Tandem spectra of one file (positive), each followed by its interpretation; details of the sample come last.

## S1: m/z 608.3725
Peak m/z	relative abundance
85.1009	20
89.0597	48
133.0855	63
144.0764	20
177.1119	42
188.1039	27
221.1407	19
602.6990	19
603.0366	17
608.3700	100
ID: Small ions: 144.0764 C5H10N3O2+, 133.0855 C6H13O3+, 89.0597 C4H9O2+, 85.1009 C6H13+. Commonly read as 133.0855 (polyethylene glycol unit), 89.0597 (polyethylene glycol unit), though other structures fit. Retention 364 s.

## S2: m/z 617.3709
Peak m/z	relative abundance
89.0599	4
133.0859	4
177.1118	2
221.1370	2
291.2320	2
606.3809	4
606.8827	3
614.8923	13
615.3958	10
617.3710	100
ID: Small ions: 133.0859 C6H13O3+, 89.0599 C4H9O2+. Commonly read as 133.0859 (polyethylene glycol unit), 89.0599 (polyethylene glycol unit), though other structures fit. Retention 371 s.

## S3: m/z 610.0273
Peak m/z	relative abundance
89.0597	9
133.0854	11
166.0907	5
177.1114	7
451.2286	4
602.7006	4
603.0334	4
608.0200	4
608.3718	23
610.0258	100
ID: Small ions: 133.0854 C6H13O3+, 89.0597 C4H9O2+. Commonly read as 133.0854 (polyethylene glycol unit), 89.0597 (polyethylene glycol unit), though other structures fit. Retention 364 s.

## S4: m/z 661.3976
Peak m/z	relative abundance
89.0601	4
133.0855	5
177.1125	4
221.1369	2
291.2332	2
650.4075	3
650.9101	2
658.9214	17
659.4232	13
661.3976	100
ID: Best ion formula, uncertain: C30H61O15+. Retention 370 s.

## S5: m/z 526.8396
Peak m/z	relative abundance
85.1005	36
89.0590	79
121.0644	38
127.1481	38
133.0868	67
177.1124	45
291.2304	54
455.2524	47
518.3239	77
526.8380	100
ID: Small ions: 127.1481 C9H19+, 121.0644 C8H9O+. Retention 373 s.

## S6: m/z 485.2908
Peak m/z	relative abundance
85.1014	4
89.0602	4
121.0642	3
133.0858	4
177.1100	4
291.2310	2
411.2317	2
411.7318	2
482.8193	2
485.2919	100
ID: Small ions: 133.0858 C6H13O3+, 121.0642 C8H9O+, 85.1014 C6H13+. Commonly read as 133.0858 (polyethylene glycol unit), though other structures fit. Retention 374 s.

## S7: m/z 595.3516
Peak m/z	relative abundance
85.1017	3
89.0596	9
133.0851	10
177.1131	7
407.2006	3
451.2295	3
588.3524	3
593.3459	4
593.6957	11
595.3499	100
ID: Small ions: 89.0596 C4H9O2+. Commonly read as 89.0596 (polyethylene glycol unit), though other structures fit. Retention 365 s.

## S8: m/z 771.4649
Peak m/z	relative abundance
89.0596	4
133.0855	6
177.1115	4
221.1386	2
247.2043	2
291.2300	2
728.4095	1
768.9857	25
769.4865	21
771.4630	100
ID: Small ions: 133.0855 C6H13O3+, 89.0596 C4H9O2+. Commonly read as 133.0855 (polyethylene glycol unit), 89.0596 (polyethylene glycol unit), though other structures fit. Retention 367 s.

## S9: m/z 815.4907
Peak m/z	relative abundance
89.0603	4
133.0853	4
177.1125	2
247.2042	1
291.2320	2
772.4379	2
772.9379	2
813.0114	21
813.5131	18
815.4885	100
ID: Small ions: 133.0853 C6H13O3+. Commonly read as 133.0853 (polyethylene glycol unit), though other structures fit. Retention 366 s.

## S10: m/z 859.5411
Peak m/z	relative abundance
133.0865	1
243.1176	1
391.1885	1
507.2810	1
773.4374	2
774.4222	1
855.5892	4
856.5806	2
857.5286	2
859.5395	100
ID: Best ion formula, uncertain: C43H80NaO15+. Retention 375 s.

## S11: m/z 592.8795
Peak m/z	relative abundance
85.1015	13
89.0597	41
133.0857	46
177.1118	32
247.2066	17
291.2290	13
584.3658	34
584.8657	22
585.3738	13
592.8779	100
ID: Small ions: 133.0857 C6H13O3+, 89.0597 C4H9O2+, 85.1015 C6H13+. Commonly read as 133.0857 (polyethylene glycol unit), 89.0597 (polyethylene glycol unit), though other structures fit. Retention 371 s.

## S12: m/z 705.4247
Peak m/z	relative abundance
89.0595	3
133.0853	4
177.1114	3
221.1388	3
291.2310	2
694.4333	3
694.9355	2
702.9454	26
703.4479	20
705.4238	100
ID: Small ions: 133.0853 C6H13O3+, 89.0595 C4H9O2+. Commonly read as 133.0853 (polyethylene glycol unit), though other structures fit. Retention 368 s.

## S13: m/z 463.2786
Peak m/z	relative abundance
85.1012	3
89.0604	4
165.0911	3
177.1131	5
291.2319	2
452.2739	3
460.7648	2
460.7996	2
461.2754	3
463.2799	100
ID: Small ions: 165.0911 C10H13O2+, 85.1012 C6H13+. Retention 375 s.

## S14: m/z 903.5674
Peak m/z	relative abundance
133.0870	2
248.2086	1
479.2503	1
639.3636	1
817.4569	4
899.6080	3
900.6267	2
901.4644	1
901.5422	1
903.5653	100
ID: Best ion formula, uncertain: C45H84NaO16+. Another ion of the same compound would help confirm this. Retention 375 s.

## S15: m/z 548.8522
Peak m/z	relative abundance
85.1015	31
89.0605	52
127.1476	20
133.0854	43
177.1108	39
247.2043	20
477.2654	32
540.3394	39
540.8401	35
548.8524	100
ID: Small ions: 133.0854 C6H13O3+, 127.1476 C9H19+, 85.1015 C6H13+. Commonly read as 133.0854 (polyethylene glycol unit), though other structures fit. Retention 372 s.

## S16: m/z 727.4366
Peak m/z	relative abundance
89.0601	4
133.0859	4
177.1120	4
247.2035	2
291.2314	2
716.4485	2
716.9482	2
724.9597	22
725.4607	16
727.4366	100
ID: Small ions: 133.0859 C6H13O3+. Commonly read as 133.0859 (polyethylene glycol unit), though other structures fit. Retention 369 s.

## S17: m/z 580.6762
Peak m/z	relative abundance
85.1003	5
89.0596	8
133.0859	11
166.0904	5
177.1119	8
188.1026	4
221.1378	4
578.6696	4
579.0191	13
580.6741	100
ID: Small ions: 133.0859 C6H13O3+, 89.0596 C4H9O2+. Commonly read as 133.0859 (polyethylene glycol unit), 89.0596 (polyethylene glycol unit), though other structures fit. Retention 365 s.

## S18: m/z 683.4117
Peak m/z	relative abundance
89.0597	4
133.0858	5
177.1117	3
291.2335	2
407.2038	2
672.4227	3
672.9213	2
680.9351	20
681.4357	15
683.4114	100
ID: Small ions: 133.0858 C6H13O3+, 89.0597 C4H9O2+. Commonly read as 133.0858 (polyethylene glycol unit), 89.0597 (polyethylene glycol unit), though other structures fit. Retention 369 s.

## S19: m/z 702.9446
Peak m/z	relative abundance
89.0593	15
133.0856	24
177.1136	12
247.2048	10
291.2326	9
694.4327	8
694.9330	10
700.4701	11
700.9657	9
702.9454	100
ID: Small ions: 133.0856 C6H13O3+, 89.0593 C4H9O2+. Commonly read as 133.0856 (polyethylene glycol unit), 89.0593 (polyethylene glycol unit), though other structures fit. Retention 369 s.

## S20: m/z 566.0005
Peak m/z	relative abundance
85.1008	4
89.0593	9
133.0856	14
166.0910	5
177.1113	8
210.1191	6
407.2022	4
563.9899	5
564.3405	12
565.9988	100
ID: Small ions: 133.0856 C6H13O3+, 89.0593 C4H9O2+, 85.1008 C6H13+. Commonly read as 133.0856 (polyethylene glycol unit), 89.0593 (polyethylene glycol unit), though other structures fit. Retention 366 s.

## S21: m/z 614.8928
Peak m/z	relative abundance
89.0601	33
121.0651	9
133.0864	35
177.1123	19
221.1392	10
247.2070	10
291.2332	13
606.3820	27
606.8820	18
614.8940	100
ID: Small ions: 121.0651 C8H9O+. Retention 371 s.

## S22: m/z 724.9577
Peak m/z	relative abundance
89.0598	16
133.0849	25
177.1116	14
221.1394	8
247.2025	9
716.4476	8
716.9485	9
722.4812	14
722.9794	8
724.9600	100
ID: Small ions: 89.0598 C4H9O2+. Commonly read as 89.0598 (polyethylene glycol unit), though other structures fit. Retention 368 s.

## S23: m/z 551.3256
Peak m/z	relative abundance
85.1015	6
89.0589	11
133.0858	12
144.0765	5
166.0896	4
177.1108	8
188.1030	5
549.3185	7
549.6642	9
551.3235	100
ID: Small ions: 144.0765 C5H10N3O2+, 133.0858 C6H13O3+, 85.1015 C6H13+. Commonly read as 133.0858 (polyethylene glycol unit), though other structures fit. Retention 366 s.

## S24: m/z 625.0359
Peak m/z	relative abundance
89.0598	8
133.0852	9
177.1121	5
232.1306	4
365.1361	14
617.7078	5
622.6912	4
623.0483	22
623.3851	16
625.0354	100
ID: Small ions: 89.0598 C4H9O2+. Commonly read as 89.0598 (polyethylene glycol unit), though other structures fit. Retention 364 s.

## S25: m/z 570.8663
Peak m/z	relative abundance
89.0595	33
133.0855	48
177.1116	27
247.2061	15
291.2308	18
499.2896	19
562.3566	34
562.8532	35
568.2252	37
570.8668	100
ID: Small ions: 133.0855 C6H13O3+, 89.0595 C4H9O2+. Commonly read as 133.0855 (polyethylene glycol unit), 89.0595 (polyethylene glycol unit), though other structures fit. Retention 371 s.

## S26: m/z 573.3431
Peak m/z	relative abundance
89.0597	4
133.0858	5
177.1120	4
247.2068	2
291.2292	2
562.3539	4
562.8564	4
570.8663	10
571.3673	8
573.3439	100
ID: Small ions: 133.0858 C6H13O3+, 89.0597 C4H9O2+. Commonly read as 133.0858 (polyethylene glycol unit), 89.0597 (polyethylene glycol unit), though other structures fit. Retention 372 s.

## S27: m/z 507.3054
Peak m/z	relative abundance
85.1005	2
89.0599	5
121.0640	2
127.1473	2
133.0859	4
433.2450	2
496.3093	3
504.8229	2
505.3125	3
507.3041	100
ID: Small ions: 133.0859 C6H13O3+, 89.0599 C4H9O2+. Commonly read as 133.0859 (polyethylene glycol unit), 89.0599 (polyethylene glycol unit), though other structures fit. Retention 373 s.

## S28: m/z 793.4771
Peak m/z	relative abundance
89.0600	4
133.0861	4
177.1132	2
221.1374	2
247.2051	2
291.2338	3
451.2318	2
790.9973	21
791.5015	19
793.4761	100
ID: Small ions: 133.0861 C6H13O3+, 89.0600 C4H9O2+. Commonly read as 133.0861 (polyethylene glycol unit), 89.0600 (polyethylene glycol unit), though other structures fit. Retention 367 s.

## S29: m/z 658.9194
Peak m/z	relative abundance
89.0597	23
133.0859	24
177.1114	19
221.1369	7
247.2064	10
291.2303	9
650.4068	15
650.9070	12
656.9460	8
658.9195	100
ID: Small ions: 133.0859 C6H13O3+, 89.0597 C4H9O2+. Commonly read as 133.0859 (polyethylene glycol unit), 89.0597 (polyethylene glycol unit), though other structures fit. Retention 370 s.

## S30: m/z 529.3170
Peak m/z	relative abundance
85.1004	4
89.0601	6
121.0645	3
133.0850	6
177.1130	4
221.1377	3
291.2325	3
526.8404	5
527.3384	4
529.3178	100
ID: Best ion formula, uncertain: C31H45O7+. A better scan would help confirm this. Retention 372 s.

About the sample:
Organism or sample type: Homo sapiens
Instrument: maXis
Preparation in this study: Fecal extraction by standard SOP; Dionex UHPLC with Kinetex C18 column (50x2.1 mm), water/acetonitrile with 0.1% formic acid gradient, 13 min; Bruker maXis Impact HD qTOF, m/z 80-2000, data-dependent MS/MS.
Material: feces
Data set: Danone fermentation study
MassIVE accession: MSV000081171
